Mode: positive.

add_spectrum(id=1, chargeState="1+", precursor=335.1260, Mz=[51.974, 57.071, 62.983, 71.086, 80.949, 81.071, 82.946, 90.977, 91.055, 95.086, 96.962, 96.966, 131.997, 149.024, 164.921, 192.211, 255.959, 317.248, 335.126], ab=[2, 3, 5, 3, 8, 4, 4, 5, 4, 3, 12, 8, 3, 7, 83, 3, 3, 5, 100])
Composition C19H20NaO4+; not identified further. This ion alone may not settle the call. tR 12.8 min. CE 27.5.

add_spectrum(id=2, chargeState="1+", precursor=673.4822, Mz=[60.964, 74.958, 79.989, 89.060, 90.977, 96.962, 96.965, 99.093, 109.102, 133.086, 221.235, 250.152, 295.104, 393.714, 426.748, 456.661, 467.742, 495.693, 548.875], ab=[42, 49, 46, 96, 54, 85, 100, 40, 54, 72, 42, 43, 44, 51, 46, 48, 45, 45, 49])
Composition C39H70KO6+; not identified further. This ion alone may not settle the call. Much of the strong signal is not assigned to this ion. tR 12.8 min. CE 27.5.

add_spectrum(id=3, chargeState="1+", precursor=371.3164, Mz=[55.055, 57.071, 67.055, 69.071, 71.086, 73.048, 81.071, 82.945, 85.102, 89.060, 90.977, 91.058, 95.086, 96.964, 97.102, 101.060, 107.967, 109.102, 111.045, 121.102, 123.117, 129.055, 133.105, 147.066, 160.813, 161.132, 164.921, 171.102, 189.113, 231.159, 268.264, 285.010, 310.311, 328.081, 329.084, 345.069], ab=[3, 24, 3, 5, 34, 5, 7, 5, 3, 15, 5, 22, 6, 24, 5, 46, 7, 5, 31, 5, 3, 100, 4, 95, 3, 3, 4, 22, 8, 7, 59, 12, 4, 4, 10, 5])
Tentatively Di(2-ethylhexyl) adipate, CCCCC(CC)COC(=O)CCCCC(=O)OCC(CC)CCCC (C22H42O4, [M+H]+). The spectrum may be mixed. tR 12.8 min. CE 27.5.
Assigned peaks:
  57.071 = C4H9+
  69.071 = C5H9+
  71.086 = C5H11+
  81.071 = C6H9+
  95.086 = C7H11+
  97.102 = C7H13+
  101.060 = C5H9O2+
  109.102 = C8H13+
  111.045 = C6H7O2+
  129.055 = C6H9O3+
  147.066 = C6H11O4+
  171.102 = C9H15O3+
  189.113 = C9H17O4+ (loss of C13H26)
  231.159 = C12H23O4+ (loss of C10H20)
Possible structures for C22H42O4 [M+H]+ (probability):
  Di(2-ethylhexyl) adipate, CCCCC(CC)COC(=O)CCCCC(=O)OCC(CC)CCCC, p=67%
  Dioctyl adipate, CCCCCCCCOC(=O)CCCCC(=O)OCCCCCCCC, p=8%
  not listed, p=25%

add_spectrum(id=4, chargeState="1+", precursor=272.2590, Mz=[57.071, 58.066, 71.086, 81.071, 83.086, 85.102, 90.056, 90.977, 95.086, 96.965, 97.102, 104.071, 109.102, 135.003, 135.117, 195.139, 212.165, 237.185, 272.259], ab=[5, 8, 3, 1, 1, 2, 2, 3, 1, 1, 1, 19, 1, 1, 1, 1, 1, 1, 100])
[M+H]+ of C16H33NO2; a weak lead is 2-(Dodecyldimethylammonio)acetate, CCCCCCCCCCCC[N+](C)(C)CC(=O)[O-] or something close to it. Likely class: Carboxylic acids and derivatives. tR 12.8 min. CE 27.5.
Assigned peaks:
  57.071 = C4H9+
  58.066 = C3H8N+
  71.086 = C5H11+
  81.071 = C6H9+ (loss of C10H25NO2)
  85.102 = C6H13+ (loss of C10H21NO2)
  90.056 = C3H8NO2+ (loss of C13H26)
  95.086 = C7H11+ (loss of C9H23NO2)
  104.071 = C4H10NO2+ (loss of C12H24)
  109.102 = C8H13+ (loss of C8H21NO2)
  272.259 = precursor
Possible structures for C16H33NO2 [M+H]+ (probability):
  2-(Dodecyldimethylammonio)acetate, CCCCCCCCCCCC[N+](C)(C)CC(=O)[O-], p=70%
  not listed, p=30%

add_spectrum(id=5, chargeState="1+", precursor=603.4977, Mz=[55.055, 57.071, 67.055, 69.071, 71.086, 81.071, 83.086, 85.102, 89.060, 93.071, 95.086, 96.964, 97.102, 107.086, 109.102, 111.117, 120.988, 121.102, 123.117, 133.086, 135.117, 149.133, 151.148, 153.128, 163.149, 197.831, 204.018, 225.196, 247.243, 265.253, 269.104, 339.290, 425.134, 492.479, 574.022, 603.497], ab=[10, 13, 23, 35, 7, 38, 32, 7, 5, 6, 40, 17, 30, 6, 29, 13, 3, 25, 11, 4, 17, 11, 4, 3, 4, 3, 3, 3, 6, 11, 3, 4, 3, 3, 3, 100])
Tentative composition C36H68NaO5+. tR 12.8 min. CE 27.5.
Assigned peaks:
  55.055 = C4H7+
  57.071 = C4H9+
  67.055 = C5H7+
  69.071 = C5H9+
  71.086 = C5H11+
  81.071 = C6H9+
  83.086 = C6H11+
  85.102 = C6H13+
  93.071 = C7H9+
  95.086 = C7H11+
  97.102 = C7H13+
  107.086 = C8H11+
  109.102 = C8H13+
  111.117 = C8H15+
  151.148 = C11H19+
  153.128 = C10H17O+
  163.149 = C12H19+
  247.243 = C18H31+
  265.253 = C18H33O+
  339.290 = C21H39O3+
  603.497 = precursor

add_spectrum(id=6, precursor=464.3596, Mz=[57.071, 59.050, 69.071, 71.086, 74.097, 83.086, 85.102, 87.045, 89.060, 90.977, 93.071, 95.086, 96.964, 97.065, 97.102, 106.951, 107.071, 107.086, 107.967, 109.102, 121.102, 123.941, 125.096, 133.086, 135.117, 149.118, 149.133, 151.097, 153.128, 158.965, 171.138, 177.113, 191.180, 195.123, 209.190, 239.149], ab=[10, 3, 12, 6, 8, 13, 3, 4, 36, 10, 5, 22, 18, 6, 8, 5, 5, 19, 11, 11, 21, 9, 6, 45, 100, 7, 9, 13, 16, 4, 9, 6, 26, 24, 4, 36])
Tentative composition C24H50NO7+. This spectrum alone may not be enough to confirm it. tR 12.8 min. CE 27.5.
Assigned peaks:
  57.071 = C4H9+
  69.071 = C5H9+
  71.086 = C5H11+
  83.086 = C6H11+
  87.045 = C4H7O2+
  93.071 = C7H9+
  95.086 = C7H11+
  97.065 = C6H9O+
  97.102 = C7H13+
  107.071 = C4H11O3+
  107.086 = C8H11+
  109.102 = C8H13+
  125.096 = C8H13O+
  151.097 = C6H15O4+
  153.128 = C10H17O+
  171.138 = C10H19O2+
  191.180 = C14H23+
  195.123 = C8H19O5+
  209.190 = C14H25O+
  239.149 = C10H23O6+
Possible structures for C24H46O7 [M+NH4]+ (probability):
  Tetraethylene glycol di(2-ethylhexanoate), CCCCC(CC)C(=O)OCCOCCOCCOCCOC(=O)C(CC)CCCC, p=48%
  2-[2-[2-(2-octanoyloxyethoxy)ethoxy]ethoxy]ethyl octanoate, CCCCCCCC(=O)OCCOCCOCCOCCOC(=O)CCCCCCC, p=3%
  not listed, p=49%

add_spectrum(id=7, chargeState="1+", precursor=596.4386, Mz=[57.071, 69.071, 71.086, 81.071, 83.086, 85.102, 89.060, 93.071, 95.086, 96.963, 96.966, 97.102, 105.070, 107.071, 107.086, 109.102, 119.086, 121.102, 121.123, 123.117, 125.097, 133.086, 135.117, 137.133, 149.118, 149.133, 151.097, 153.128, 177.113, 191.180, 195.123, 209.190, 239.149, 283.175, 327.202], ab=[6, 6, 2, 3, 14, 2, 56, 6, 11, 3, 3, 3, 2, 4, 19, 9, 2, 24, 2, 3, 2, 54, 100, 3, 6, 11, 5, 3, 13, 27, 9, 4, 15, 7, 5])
Tentative composition C30H62NO10+. tR 12.8 min. CE 27.5.
Assigned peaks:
  57.071 = C4H9+
  69.071 = C5H9+
  83.086 = C6H11+
  89.060 = C4H9O2+
  93.071 = C7H9+
  95.086 = C7H11+
  107.086 = C8H11+
  109.102 = C8H13+
  133.086 = C6H13O3+
  151.097 = C6H15O4+
  177.113 = C8H17O4+
  191.180 = C14H23+
  195.123 = C8H19O5+
  239.149 = C10H23O6+
  327.202 = C14H31O8+

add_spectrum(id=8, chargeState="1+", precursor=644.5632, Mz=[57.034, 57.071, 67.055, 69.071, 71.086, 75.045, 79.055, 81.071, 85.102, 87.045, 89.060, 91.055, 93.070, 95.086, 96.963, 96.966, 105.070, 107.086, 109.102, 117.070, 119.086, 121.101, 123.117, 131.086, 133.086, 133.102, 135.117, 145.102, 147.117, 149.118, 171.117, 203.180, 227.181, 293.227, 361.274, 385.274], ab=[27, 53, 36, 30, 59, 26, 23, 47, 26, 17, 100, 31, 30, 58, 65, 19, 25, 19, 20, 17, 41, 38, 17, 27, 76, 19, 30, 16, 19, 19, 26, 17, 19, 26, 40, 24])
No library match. No formula scored well. Low-mass fragments fit 171.117 C13H15+, 147.117 C11H15+, 145.102 C11H13+, 133.102 C10H13+, 133.086 C6H13O3+, 131.086 C10H11+, 119.086 C9H11+, 117.070 C9H9+, 109.102 C8H13+, 107.086 C8H11+, 105.070 C8H9+, 95.086 C7H11+, 93.070 C7H9+, 91.055 C7H7+, 89.060 C4H9O2+, 87.045 C4H7O2+, 85.102 C6H13+, 81.071 C6H9+, 79.055 C6H7+, 75.045 C3H7O2+, 71.086 C5H11+, 69.071 C5H9+, 67.055 C5H7+, 57.071 C4H9+, 57.034 C3H5O+. tR 12.8 min. CE 27.5.

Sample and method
Organism: Homo sapiens
Instrument: Thermo Q Exactive Orbitrap
Preparation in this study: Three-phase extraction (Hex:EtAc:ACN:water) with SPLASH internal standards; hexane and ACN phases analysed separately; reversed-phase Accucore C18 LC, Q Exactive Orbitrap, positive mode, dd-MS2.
Clinical group: healthy
Extract: hexane phase (neutral lipids)
Material: adipose tissue
Sample: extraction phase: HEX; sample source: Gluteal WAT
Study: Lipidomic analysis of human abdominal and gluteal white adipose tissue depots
